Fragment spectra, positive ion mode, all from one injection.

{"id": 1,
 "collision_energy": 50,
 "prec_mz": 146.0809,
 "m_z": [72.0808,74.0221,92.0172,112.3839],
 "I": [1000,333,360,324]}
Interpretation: Ion formula C6H12NO3+; adduct and structure open. Much of the strong signal is not assigned to this ion. The spectrum may be mixed. Elutes at 9.4 min.

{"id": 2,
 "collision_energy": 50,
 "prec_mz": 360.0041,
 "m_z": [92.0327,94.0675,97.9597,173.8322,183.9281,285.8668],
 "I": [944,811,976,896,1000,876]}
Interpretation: Likely inorganic or metal-containing ion. Elutes at 9.8 min.

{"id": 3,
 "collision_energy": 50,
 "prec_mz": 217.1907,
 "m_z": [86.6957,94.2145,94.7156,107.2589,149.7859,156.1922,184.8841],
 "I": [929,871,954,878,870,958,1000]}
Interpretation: Ion formula probably C11H25N2O2+. This ion alone may not settle the call. Much of the strong signal is not assigned to this ion. The spectrum may be mixed. Elutes at 11.4 min.

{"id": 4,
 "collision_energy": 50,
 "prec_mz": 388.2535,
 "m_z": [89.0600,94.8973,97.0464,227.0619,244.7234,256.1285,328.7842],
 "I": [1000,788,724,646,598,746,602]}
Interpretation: Likely Octaethylene glycol, OCCOCCOCCOCCOCCOCCOCCOCCO (C16H34O9, [M+NH4]+). Much of the strong signal is not assigned to this ion. The spectrum may be mixed. Elutes at 12.5 min.

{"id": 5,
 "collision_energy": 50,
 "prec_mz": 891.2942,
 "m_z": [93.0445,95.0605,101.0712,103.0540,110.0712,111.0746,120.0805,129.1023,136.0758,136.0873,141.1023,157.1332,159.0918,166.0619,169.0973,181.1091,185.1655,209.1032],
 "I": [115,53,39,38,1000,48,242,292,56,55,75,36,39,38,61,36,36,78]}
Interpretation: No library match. No formula scored well. Fragments with one fitting formula: 169.0973 C8H13N2O2+, 141.1023 C7H13N2O+, 136.0758 C8H10NO+, 129.1023 C6H13N2O+, 120.0805 C8H10N+, 110.0712 C5H8N3+, 95.0605 C5H7N2+, 93.0445 C5H5N2+. Commonly read as 120.0805 (phenylalanine immonium), 110.0712 (histidine immonium), though other structures fit. The spectrum may be mixed. Elutes at 13.6 min.

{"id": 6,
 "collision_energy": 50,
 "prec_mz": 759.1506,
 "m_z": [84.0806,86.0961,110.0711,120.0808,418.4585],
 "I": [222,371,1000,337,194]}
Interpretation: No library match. No formula scored well. Fragments with one fitting formula: 120.0808 C8H10N+, 110.0711 C5H8N3+, 86.0961 C5H12N+, 84.0806 C5H10N+. Commonly read as 120.0808 (phenylalanine immonium), 110.0711 (histidine immonium), 86.0961 (leucine or isoleucine immonium), though other structures fit. The spectrum may be mixed. Elutes at 13.6 min.

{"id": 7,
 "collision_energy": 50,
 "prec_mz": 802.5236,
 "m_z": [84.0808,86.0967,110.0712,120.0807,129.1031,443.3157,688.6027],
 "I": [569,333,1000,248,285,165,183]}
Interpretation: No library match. No formula scored well. Fragments with one fitting formula: 120.0807 C8H10N+, 110.0712 C5H8N3+, 86.0967 C5H12N+, 84.0808 C5H10N+. Commonly read as 120.0807 (phenylalanine immonium), 110.0712 (histidine immonium), 86.0967 (leucine or isoleucine immonium), though other structures fit. Elutes at 14.1 min.

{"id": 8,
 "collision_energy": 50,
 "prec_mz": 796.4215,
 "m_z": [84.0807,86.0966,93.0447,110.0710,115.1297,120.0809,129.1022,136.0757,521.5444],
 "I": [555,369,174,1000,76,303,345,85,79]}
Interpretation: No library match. No formula scored well. Fragments with one fitting formula: 136.0757 C8H10NO+, 129.1022 C6H13N2O+, 120.0809 C8H10N+, 110.0710 C5H8N3+, 93.0447 C5H5N2+, 86.0966 C5H12N+, 84.0807 C5H10N+. Commonly read as 120.0809 (phenylalanine immonium), 110.0710 (histidine immonium), 86.0966 (leucine or isoleucine immonium), though other structures fit. The spectrum may be mixed. Elutes at 14.1 min.

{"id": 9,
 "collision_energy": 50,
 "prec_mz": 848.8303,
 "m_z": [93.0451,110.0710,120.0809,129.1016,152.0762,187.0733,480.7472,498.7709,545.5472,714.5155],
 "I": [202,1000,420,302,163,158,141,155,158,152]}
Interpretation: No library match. No formula scored well. Fragments with one fitting formula: 120.0809 C8H10N+, 110.0710 C5H8N3+, 93.0451 C5H5N2+. Commonly read as 120.0809 (phenylalanine immonium), 110.0710 (histidine immonium), though other structures fit. The spectrum may be mixed. Elutes at 14.3 min.

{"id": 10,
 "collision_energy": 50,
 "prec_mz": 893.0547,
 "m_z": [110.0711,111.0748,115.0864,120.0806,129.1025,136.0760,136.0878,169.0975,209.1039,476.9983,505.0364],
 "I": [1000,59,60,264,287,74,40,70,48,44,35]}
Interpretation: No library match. No formula scored well. Fragments with one fitting formula: 136.0760 C8H10NO+, 129.1025 C6H13N2O+, 120.0806 C8H10N+, 115.0864 C5H11N2O+, 110.0711 C5H8N3+. Commonly read as 120.0806 (phenylalanine immonium), 110.0711 (histidine immonium), though other structures fit. The spectrum may be mixed. Elutes at 14.7 min.

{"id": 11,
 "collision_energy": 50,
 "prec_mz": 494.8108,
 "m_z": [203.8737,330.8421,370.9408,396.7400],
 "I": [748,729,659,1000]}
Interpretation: Likely inorganic or metal-containing ion. Elutes at 15.0 min.

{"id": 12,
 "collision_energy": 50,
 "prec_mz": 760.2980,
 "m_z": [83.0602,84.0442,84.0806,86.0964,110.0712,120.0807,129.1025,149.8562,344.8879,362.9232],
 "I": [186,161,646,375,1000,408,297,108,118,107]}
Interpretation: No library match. No formula scored well. Fragments with one fitting formula: 129.1025 C6H13N2O+, 120.0807 C8H10N+, 110.0712 C5H8N3+, 86.0964 C5H12N+, 84.0806 C5H10N+, 84.0442 C4H6NO+, 83.0602 C4H7N2+. Commonly read as 120.0807 (phenylalanine immonium), 110.0712 (histidine immonium), 86.0964 (leucine or isoleucine immonium), though other structures fit. The spectrum may be mixed. Elutes at 15.5 min.

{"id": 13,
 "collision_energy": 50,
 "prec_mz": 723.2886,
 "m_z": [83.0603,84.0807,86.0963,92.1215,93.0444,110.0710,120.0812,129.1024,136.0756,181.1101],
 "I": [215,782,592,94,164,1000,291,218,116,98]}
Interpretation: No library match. No formula scored well. Fragments with one fitting formula: 136.0756 C8H10NO+, 129.1024 C6H13N2O+, 110.0710 C5H8N3+, 93.0444 C5H5N2+, 86.0963 C5H12N+, 84.0807 C5H10N+, 83.0603 C4H7N2+. Commonly read as 110.0710 (histidine immonium), 86.0963 (leucine or isoleucine immonium), 84.0807 (lysine or pipecolate immonium), though other structures fit. The spectrum may be mixed. Elutes at 15.6 min.

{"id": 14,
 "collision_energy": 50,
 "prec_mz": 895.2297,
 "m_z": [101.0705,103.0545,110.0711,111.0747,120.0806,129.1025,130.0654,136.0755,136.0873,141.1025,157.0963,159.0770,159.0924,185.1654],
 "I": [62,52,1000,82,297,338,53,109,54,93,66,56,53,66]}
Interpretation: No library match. No formula scored well. Fragments with one fitting formula: 141.1025 C7H13N2O+, 136.0873 C7H10N3+, 136.0755 C8H10NO+, 130.0654 C9H8N+, 129.1025 C6H13N2O+, 120.0806 C8H10N+, 110.0711 C5H8N3+, 103.0545 C8H7+, 101.0705 C4H9N2O+. Commonly read as 120.0806 (phenylalanine immonium), 110.0711 (histidine immonium), though other structures fit. Elutes at 15.7 min.

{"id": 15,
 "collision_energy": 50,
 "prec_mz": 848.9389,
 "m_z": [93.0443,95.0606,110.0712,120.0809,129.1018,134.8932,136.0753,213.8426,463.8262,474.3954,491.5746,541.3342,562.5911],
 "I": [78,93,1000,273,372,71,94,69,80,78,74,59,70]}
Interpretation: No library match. No formula scored well. Fragments with one fitting formula: 136.0753 C8H10NO+, 129.1018 C6H13N2O+, 120.0809 C8H10N+, 110.0712 C5H8N3+, 95.0606 C5H7N2+, 93.0443 C5H5N2+. Commonly read as 120.0809 (phenylalanine immonium), 110.0712 (histidine immonium), though other structures fit. The spectrum may be mixed. Elutes at 15.7 min.

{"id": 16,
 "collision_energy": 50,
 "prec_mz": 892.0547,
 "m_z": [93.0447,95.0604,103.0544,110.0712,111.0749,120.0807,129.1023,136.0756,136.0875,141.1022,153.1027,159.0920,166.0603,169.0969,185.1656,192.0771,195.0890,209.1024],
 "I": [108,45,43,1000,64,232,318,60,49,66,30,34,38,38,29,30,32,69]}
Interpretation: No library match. No formula scored well. Fragments with one fitting formula: 141.1022 C7H13N2O+, 136.0756 C8H10NO+, 129.1023 C6H13N2O+, 120.0807 C8H10N+, 110.0712 C5H8N3+, 93.0447 C5H5N2+. Commonly read as 120.0807 (phenylalanine immonium), 110.0712 (histidine immonium), though other structures fit. The spectrum may be mixed. Elutes at 15.8 min.

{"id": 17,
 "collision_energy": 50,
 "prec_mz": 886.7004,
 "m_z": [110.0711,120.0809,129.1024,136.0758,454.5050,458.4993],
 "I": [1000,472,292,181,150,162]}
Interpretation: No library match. No formula scored well. Fragments with one fitting formula: 136.0758 C8H10NO+, 129.1024 C6H13N2O+, 120.0809 C8H10N+, 110.0711 C5H8N3+. Commonly read as 136.0758 (tyrosine immonium), 120.0809 (phenylalanine immonium), 110.0711 (histidine immonium), though other structures fit. The spectrum may be mixed. Elutes at 15.8 min.

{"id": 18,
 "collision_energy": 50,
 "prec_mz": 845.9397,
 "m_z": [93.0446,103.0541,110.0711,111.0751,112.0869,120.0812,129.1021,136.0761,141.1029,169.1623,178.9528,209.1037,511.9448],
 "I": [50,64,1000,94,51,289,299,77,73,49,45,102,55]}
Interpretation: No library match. No formula scored well. Fragments with one fitting formula: 129.1021 C6H13N2O+, 112.0869 C5H10N3+, 110.0711 C5H8N3+, 103.0541 C8H7+. Commonly read as 110.0711 (histidine immonium), though other structures fit. The spectrum may be mixed. Elutes at 16.0 min.

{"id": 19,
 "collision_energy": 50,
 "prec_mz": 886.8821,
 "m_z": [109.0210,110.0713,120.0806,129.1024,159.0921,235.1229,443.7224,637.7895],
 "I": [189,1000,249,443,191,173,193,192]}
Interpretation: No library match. No formula scored well. Fragments with one fitting formula: 129.1024 C6H13N2O+, 120.0806 C8H10N+, 110.0713 C5H8N3+. Commonly read as 120.0806 (phenylalanine immonium), 110.0713 (histidine immonium), though other structures fit. The spectrum may be mixed. Elutes at 16.2 min.

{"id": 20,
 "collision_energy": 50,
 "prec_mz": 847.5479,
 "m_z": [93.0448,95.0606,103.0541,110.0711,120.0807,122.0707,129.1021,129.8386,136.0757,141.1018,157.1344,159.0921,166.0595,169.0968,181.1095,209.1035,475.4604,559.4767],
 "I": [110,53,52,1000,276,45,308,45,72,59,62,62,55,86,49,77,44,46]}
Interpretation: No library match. No formula scored well. Fragments with one fitting formula: 169.0968 C8H13N2O2+, 141.1018 C7H13N2O+, 136.0757 C8H10NO+, 129.1021 C6H13N2O+, 120.0807 C8H10N+, 110.0711 C5H8N3+, 103.0541 C8H7+, 95.0606 C5H7N2+, 93.0448 C5H5N2+. Commonly read as 120.0807 (phenylalanine immonium), 110.0711 (histidine immonium), though other structures fit. The spectrum may be mixed. Elutes at 16.4 min.

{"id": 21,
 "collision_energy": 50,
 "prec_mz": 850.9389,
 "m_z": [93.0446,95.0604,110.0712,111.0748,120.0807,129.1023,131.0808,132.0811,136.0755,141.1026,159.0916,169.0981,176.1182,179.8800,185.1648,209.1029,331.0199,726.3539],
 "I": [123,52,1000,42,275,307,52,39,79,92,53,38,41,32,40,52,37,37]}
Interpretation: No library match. No formula scored well. Fragments with one fitting formula: 159.0916 C10H11N2+, 141.1026 C7H13N2O+, 136.0755 C8H10NO+, 129.1023 C6H13N2O+, 120.0807 C8H10N+, 110.0712 C5H8N3+, 95.0604 C5H7N2+, 93.0446 C5H5N2+. Commonly read as 120.0807 (phenylalanine immonium), 110.0712 (histidine immonium), though other structures fit. The spectrum may be mixed. Elutes at 16.7 min.

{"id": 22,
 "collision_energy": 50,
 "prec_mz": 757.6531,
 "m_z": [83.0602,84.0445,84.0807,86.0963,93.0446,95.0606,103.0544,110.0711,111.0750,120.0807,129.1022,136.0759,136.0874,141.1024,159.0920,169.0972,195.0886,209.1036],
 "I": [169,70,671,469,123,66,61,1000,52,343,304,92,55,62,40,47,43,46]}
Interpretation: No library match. No formula scored well. Fragments with one fitting formula: 141.1024 C7H13N2O+, 136.0759 C8H10NO+, 129.1022 C6H13N2O+, 120.0807 C8H10N+, 110.0711 C5H8N3+, 103.0544 C8H7+, 95.0606 C5H7N2+, 93.0446 C5H5N2+, 86.0963 C5H12N+, 84.0807 C5H10N+, 84.0445 C4H6NO+, 83.0602 C4H7N2+. Commonly read as 120.0807 (phenylalanine immonium), 110.0711 (histidine immonium), 86.0963 (leucine or isoleucine immonium), though other structures fit. The spectrum may be mixed. Elutes at 16.7 min.

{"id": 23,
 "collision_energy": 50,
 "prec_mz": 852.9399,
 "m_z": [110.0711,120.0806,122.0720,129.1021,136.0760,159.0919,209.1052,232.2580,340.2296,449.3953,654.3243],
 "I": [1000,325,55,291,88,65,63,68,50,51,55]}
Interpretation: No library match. No formula scored well. Fragments with one fitting formula: 159.0919 C10H11N2+, 136.0760 C8H10NO+, 129.1021 C6H13N2O+, 120.0806 C8H10N+, 110.0711 C5H8N3+. Commonly read as 120.0806 (phenylalanine immonium), 110.0711 (histidine immonium), though other structures fit. The spectrum may be mixed. Elutes at 16.7 min.

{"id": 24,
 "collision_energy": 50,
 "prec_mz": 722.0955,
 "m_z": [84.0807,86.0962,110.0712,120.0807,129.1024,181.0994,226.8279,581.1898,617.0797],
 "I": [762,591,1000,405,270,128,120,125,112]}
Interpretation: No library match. No formula scored well. Fragments with one fitting formula: 129.1024 C6H13N2O+, 120.0807 C8H10N+, 110.0712 C5H8N3+, 86.0962 C5H12N+, 84.0807 C5H10N+. Commonly read as 120.0807 (phenylalanine immonium), 110.0712 (histidine immonium), 86.0962 (leucine or isoleucine immonium), though other structures fit. The spectrum may be mixed. Elutes at 16.8 min.

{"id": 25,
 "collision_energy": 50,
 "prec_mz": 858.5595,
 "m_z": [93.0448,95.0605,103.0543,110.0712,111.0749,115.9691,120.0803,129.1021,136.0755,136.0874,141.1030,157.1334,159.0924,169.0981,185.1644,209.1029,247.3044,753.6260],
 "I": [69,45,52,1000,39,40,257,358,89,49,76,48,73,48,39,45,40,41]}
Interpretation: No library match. No formula scored well. Fragments with one fitting formula: 136.0755 C8H10NO+, 129.1021 C6H13N2O+, 120.0803 C8H10N+, 110.0712 C5H8N3+, 103.0543 C8H7+, 93.0448 C5H5N2+. Commonly read as 120.0803 (phenylalanine immonium), 110.0712 (histidine immonium), though other structures fit. The spectrum may be mixed. Elutes at 17.0 min.

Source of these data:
Organism or sample type: Homo sapiens (uninfected)
Mass spectrometer: Thermo Orbitrap Exploris 240
Time: 8 h
Treatment: vehicle (DMSO)
Material: red blood cells
Health: uninfected
Run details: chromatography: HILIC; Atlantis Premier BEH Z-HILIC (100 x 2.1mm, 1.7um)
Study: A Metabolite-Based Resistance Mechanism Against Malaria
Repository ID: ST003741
